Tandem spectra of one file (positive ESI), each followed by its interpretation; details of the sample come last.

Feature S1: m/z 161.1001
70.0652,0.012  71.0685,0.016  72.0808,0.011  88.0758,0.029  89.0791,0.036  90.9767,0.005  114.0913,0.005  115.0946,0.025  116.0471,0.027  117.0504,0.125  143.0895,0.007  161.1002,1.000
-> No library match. Formula: undetermined. Losses from the precursor: CH2O2 to 115.0946. CE 30.

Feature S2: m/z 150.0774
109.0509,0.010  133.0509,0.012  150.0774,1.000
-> The ion is C6H8N5+. A better scan would help confirm this. CE 30.

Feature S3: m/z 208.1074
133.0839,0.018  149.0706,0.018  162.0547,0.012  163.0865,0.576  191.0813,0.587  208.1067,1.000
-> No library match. Formula candidates: C10H14N3O2+ 0.86. The first would be C10H13N3O2 as [M+H]+. Losses from the precursor: NH3 to 191.0813, CH3NO to 163.0865. CE 30.

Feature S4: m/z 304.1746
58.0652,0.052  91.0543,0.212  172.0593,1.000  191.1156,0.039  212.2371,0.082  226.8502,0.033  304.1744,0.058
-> Tentative composition C14H26NO6+. The call may need more than this one scan. CE 30.

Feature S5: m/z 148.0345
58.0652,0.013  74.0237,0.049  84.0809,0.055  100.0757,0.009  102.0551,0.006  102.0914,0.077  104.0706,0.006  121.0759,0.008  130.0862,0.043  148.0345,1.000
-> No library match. Formula: undetermined. Fragments with one fitting formula: 74.0237 C2H4NO2+. CE 30.

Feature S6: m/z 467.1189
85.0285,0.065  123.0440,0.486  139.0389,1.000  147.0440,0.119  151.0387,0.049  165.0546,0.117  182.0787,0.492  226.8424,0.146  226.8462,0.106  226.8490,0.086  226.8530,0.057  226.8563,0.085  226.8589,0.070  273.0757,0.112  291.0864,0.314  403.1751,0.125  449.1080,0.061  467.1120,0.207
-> [M+H]+ of C21H22O12; a weak lead is Epicatechin-7-glucuronide, O=C(O)C1OC(Oc2cc(O)c3c(c2)OC(c2ccc(O)c(O)c2)C(O)C3)C(O)C(O)C1O or something close to it. CE 30.

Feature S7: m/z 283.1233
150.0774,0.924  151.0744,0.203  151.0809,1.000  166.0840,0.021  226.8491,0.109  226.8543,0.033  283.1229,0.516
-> Ion C11H16N5O4+, likely [M+H]+ of C11H15N5O4; structure open. What was isolated is the M+1 isotope of that ion. CE 30.

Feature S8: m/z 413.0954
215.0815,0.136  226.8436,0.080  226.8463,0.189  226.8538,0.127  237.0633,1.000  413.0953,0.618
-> Ion C18H18N2NaO8+, likely [M+Na]+ of C18H18N2O8; structure open. A better scan would help confirm this. CE 30.

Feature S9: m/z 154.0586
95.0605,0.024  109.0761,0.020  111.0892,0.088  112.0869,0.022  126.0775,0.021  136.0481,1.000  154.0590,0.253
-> Ion C4H9N3NaO2+, likely [M+Na]+ of C4H9N3O2; structure open. CE 30.
Candidates for C4H9N3O2 [M+Na]+, with the chance of each: Creatine, CN(CC(=O)O)C(=N)N (21%); 2-carbamimidamidopropanoic acid, CC(NC(=N)N)C(=O)O (11%); not listed (68%)

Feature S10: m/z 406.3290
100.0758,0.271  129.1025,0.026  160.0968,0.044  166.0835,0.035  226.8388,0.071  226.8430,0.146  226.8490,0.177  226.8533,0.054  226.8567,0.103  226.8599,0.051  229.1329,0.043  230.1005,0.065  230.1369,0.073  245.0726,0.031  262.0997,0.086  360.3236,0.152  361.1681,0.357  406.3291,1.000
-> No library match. Formula: undetermined. Losses from the precursor: CH2O2 to 360.3236. Fragments with one fitting formula: 160.0968 C7H14NO3+, 129.1025 C6H13N2O+, 100.0758 C5H10NO+. CE 30.

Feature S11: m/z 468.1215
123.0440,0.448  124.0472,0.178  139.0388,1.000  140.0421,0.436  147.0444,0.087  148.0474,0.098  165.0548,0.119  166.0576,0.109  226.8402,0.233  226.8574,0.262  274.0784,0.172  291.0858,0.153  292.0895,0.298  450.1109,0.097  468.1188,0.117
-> [M+H]+ of C21H22O12; a weak lead is Epicatechin-7-glucuronide, O=C(O)C1OC(Oc2cc(O)c3c(c2)OC(c2ccc(O)c(O)c2)C(O)C3)C(O)C(O)C1O or something close to it. What was isolated is the M+1 isotope of that ion. CE 30.

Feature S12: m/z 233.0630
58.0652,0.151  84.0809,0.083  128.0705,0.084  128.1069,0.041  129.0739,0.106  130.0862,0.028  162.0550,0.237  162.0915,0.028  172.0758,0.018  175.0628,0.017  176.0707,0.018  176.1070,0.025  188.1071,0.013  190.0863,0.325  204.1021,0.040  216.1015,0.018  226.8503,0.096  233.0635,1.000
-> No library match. Formula: undetermined. Fragments with one fitting formula: 128.0705 C6H10NO2+, 58.0652 C3H8N+. CE 30.

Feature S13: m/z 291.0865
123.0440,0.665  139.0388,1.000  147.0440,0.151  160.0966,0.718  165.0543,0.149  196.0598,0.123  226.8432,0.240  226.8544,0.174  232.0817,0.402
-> [M+H]+ of C15H14O6; a weak lead is epicatechin, Oc1cc(O)c2c(c1)OC(c1ccc(O)c(O)c1)C(O)C2 or something close to it. CE 30.
Candidates for C15H14O6 [M+H]+, with the chance of each: epicatechin, Oc1cc(O)c2c(c1)OC(c1ccc(O)c(O)c1)C(O)C2 (48%); Oc1cc(O)c(CC2OC2c2ccc(O)c(O)c2)c(O)c1 (5%); not listed (47%)

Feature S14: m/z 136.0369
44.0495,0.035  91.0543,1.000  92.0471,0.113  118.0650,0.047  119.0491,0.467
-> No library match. Formula: undetermined. Losses from the precursor: CO2 to 92.0471. CE 30.

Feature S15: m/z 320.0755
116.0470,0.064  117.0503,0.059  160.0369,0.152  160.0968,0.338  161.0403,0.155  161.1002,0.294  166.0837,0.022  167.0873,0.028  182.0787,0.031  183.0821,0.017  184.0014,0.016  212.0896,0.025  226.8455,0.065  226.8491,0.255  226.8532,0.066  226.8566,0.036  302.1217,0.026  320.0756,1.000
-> The ion is C11H15KN5O4+. This ion alone may not settle the call. CE 30.
